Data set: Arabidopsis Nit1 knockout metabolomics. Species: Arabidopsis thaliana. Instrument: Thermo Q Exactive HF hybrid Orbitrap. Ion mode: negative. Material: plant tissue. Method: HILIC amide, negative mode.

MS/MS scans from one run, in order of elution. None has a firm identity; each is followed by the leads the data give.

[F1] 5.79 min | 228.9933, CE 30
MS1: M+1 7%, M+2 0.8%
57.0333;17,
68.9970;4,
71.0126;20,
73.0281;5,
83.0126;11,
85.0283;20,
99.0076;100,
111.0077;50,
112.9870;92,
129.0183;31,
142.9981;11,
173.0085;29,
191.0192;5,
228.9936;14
Likely formula C6H9ClO7 ([M-H]-, ion C6H8ClO7-). The selected precursor is its M+2 isotope peak. Confidence 0.71.

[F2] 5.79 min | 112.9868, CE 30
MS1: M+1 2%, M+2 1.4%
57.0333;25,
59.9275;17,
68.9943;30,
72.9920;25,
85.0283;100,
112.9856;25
Fragments with one fitting formula: 72.9920 C2HO3-. Formula: undetermined. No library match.

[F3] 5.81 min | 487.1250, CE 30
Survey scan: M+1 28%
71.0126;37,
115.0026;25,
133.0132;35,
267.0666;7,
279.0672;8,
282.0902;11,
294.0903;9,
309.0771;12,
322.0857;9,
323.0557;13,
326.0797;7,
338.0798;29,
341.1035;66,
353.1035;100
The ion is C24H23O11-.
